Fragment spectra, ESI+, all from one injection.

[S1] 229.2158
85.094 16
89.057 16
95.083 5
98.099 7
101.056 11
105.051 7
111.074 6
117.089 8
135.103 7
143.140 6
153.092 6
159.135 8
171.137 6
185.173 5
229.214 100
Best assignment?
The ion is C14H29O2+. A better scan would help confirm this. Retention time: 306 s.

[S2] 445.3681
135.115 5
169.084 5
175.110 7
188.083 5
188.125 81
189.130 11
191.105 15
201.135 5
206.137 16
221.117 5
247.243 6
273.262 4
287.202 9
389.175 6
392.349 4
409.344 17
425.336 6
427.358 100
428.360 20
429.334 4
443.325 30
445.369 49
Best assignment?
Ion formula probably C29H49O3+. Retention time: 327 s.

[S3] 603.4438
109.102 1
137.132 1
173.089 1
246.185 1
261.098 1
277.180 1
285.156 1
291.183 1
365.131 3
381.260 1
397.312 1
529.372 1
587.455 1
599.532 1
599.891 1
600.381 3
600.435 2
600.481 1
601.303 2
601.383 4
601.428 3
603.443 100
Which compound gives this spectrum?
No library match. No formula scored well. Fragments with one fitting formula: 137.132 C10H17+, 109.102 C8H13+. Retention time: 310 s.

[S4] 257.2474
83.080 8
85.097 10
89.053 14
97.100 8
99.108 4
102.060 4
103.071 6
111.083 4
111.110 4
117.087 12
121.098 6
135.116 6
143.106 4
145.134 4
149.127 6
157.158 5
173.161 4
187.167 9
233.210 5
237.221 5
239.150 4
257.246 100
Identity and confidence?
Ion formula probably C16H33O2+. Retention time: 327 s.

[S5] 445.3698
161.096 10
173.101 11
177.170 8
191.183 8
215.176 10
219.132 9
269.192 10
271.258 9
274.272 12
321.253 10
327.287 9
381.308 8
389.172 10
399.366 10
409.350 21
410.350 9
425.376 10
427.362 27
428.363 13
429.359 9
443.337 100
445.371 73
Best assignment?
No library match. No formula scored well. Precursor loses 2 H2O to 409.350. Retention time: 318 s.

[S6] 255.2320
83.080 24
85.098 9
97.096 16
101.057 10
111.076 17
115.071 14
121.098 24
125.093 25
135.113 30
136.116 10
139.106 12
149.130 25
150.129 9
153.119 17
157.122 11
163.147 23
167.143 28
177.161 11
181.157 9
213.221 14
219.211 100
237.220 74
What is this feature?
The ion is C16H31O2+. A better scan would help confirm this. Some main peaks are unassigned, so the spectrum may be mixed. Retention time: 312 s.

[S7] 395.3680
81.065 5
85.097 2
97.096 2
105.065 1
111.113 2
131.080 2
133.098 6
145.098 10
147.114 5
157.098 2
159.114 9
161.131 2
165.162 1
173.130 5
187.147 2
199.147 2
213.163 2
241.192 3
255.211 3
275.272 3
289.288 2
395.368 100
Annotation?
Ion formula probably C29H47+. A better scan would help confirm this. Retention time: 310 s.

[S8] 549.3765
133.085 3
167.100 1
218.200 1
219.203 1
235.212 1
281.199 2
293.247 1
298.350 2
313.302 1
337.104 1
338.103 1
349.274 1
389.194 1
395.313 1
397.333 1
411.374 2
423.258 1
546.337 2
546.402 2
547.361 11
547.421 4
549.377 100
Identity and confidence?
Ion formula probably C32H53O7+. A better scan would help confirm this. Retention time: 316 s.

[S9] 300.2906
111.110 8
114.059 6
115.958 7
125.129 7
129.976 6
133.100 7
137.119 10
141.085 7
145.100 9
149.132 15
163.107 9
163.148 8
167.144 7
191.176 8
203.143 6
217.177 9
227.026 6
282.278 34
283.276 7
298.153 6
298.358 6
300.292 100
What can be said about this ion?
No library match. Tentative formulas, best first: C18H38NO2+ 0.56. If right, neutral C18H37NO2, [M+H]+. Under C18H38NO2+: peaks explained: 282.278 C18H36NO+, 163.148 C12H19+, 149.132 C11H17+, 133.100 C10H13+. Precursor loses H2O to 282.278. Retention time: 314 s.

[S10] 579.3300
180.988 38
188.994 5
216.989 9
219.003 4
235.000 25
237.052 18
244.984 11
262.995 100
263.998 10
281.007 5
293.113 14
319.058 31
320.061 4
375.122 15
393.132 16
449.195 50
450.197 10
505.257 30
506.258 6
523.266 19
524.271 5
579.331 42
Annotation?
Ion formula probably C28H52O10P+. Estimated probability 0.67. Retention time: 320 s.
Fragment ions: 180.988 = C4H6O6P+ | 188.994 = C6H6O5P+ | 216.989 = C7H6O6P+ | 219.003 = C7H8O6P+ | 244.984 = C8H6O7P+ | 393.132 = C16H26O9P+ | 449.195 = C20H34O9P+ | 505.257 = C24H42O9P+ | 523.266 = C24H44O10P+ | 579.331 = C28H52O10P+ precursor

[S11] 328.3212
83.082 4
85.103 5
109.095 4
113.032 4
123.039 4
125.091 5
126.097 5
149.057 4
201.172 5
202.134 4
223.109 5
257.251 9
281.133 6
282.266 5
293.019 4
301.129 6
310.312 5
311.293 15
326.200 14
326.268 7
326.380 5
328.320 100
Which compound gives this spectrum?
The ion is C20H42NO2+. Retention time: 322 s.

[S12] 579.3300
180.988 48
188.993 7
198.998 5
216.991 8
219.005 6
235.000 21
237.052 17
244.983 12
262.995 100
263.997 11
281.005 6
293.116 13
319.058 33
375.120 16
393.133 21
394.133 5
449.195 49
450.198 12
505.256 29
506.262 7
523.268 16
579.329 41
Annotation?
Ion formula probably C28H52O10P+. Estimated probability 0.67. Retention time: 318 s.
Fragment ions: 180.988 = C4H6O6P+ | 188.993 = C6H6O5P+ | 198.998 = C4H8O7P+ | 216.991 = C7H6O6P+ | 244.983 = C8H6O7P+ | 393.133 = C16H26O9P+ | 449.195 = C20H34O9P+ | 505.256 = C24H42O9P+ | 523.268 = C24H44O10P+ | 579.329 = C28H52O10P+ precursor

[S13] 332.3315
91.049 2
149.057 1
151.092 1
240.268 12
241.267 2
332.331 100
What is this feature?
Likely Benzyl-dimethyl-tetradecylammonium, CCCCCCCCCCCCCC[N+](C)(C)Cc1ccccc1 or a close isomer (C23H42N, [M]+). Class: Benzene and substituted derivatives. A better scan would help confirm this. Estimated probability 0.77. Retention time: 306 s.
Fragment ions: 240.268 = C16H34N+ | 332.331 = C23H42N+ precursor
Possible structures (probability): Benzyl-dimethyl-tetradecylammonium, CCCCCCCCCCCCCC[N+](C)(C)Cc1ccccc1 as [M]+ 0.39 | N-benzylhexadecan-1-amine, CCCCCCCCCCCCCCCCNCc1ccccc1 as [M+H]+ 0.04 | Piptamine(antibiotic), CCCCCCCCCCCCCCCN(C)Cc1ccccc1 as [M+H]+ 0.04 | benzyl-dodecyl-diethylazanium, CCCCCCCCCCCC[N+](CC)(CC)Cc1ccccc1 as [M]+ 0.03 | something else 0.50

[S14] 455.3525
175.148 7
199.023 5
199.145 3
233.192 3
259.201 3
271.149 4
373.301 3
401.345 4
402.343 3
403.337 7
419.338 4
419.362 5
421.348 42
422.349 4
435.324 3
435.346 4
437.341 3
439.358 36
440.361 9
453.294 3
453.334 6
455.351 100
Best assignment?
Ion formula probably C30H47O3+. Retention time: 319 s.

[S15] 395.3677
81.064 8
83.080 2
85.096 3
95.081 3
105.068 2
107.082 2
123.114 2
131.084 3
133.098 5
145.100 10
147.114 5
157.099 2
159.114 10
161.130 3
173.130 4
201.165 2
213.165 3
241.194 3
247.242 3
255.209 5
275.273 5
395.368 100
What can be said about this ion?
Ion formula probably C29H47+. A better scan would help confirm this. Retention time: 309 s.

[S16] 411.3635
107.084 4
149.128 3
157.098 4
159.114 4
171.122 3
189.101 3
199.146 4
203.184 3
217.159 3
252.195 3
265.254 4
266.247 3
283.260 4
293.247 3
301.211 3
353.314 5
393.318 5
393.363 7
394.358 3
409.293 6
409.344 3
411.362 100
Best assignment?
Ion formula probably C29H47O+. A better scan would help confirm this. Retention time: 316 s.

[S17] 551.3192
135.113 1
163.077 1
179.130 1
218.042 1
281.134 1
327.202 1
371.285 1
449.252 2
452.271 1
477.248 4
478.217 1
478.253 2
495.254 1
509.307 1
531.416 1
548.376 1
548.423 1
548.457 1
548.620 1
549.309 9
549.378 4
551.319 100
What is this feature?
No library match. No formula scored well. Precursor loses C2H2O to 509.307, C4H8 to 495.254. Retention time: 324 s.

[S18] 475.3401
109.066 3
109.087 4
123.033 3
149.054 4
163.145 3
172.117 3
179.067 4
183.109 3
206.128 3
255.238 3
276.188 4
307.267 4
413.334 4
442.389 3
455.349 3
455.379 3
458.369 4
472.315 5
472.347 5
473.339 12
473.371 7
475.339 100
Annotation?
Ion formula probably C27H48NaO5+. This ion alone may not settle the call. Retention time: 322 s.

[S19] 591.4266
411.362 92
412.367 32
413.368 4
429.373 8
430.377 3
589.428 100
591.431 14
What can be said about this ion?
Likely formula C35H58O7 ([M+H]+, ion C35H59O7+). Estimated probability 0.94. Retention time: 317 s.
Fragment ions: 411.362 = C29H47O+ | 429.373 = C29H49O2+
Possible structures for C35H58O7 [M+H]+ (probability): CCC(CCC(C)C1CCC2C3C(=O)C=C4CC(OC5OC(CO)C(O)C(O)C5O)CCC4(C)C3CCC12C)C(C)C 0.47 | something else 0.53

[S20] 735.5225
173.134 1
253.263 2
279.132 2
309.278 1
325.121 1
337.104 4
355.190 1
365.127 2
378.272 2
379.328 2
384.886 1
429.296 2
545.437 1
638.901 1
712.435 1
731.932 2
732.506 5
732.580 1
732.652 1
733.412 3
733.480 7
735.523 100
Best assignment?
Ion formula probably C37H76NaO12+. This ion alone may not settle the call. Retention time: 326 s.

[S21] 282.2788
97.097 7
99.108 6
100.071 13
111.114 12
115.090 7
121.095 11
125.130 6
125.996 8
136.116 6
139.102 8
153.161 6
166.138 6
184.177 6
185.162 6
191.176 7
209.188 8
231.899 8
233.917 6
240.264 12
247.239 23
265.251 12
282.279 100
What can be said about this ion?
Ion formula probably C18H36NO+. Retention time: 315 s.

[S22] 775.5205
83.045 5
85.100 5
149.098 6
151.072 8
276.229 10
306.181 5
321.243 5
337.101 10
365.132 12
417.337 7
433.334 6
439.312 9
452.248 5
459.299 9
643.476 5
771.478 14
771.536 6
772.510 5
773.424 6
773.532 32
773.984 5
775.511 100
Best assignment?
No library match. No formula scored well. Precursor loses C5H8O4 to 643.476. Fragments with one fitting formula: 85.100 C6H13+. Retention time: 324 s.

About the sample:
Organism or sample type: Homo sapiens
MS platform: maXis
Material: skin
Clinical group: healthy
Data set: DrugMetabolism
MassIVE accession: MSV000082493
